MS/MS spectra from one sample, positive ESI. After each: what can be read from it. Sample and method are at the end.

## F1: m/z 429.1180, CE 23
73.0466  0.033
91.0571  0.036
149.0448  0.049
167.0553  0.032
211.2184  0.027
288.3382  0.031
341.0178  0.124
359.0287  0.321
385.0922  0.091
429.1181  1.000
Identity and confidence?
Reads as siloxane background ion. (p = 0.95). tR 2.4 min.

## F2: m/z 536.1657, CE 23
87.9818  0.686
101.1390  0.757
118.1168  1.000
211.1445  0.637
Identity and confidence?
Reads as siloxane background ion. This scan alone may not settle the call. (p = 0.93). tR 2.4 min.

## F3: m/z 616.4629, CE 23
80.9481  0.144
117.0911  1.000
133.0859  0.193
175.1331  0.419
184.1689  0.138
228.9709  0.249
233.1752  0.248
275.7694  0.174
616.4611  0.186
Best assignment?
[M+NH4]+ of C30H62O11; best candidate, uncertain: PPG (10), CC(O)COC(C)COC(C)COC(C)COC(C)COC(C)COC(C)COC(C)COC(C)COC(C)CO. Likely class: Organooxygen compounds. (p = 0.66). tR 2.4 min.
Peak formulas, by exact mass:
616.4611: precursor
233.1752: C12H25O4+
184.1689: C11H22NO+
175.1331: C9H19O3+
133.0859: C6H13O3+
117.0911: C6H13O2+
Candidates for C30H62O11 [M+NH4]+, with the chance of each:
0.66 PPG (10), CC(O)COC(C)COC(C)COC(C)COC(C)COC(C)COC(C)COC(C)COC(C)COC(C)CO
0.34 none of these

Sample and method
Sample origin: Homo sapiens
MS platform: Thermo Orbitrap Exploris 240
Preparation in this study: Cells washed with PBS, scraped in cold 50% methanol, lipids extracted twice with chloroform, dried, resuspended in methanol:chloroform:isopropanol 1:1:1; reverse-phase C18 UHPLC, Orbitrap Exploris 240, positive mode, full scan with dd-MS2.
Run details: material: cultured fibroblast cells; treatment: HCMV infection (TB40/E-GFP); strain: HFF-hTERT fibroblasts; time: 24 hours post infection
Study: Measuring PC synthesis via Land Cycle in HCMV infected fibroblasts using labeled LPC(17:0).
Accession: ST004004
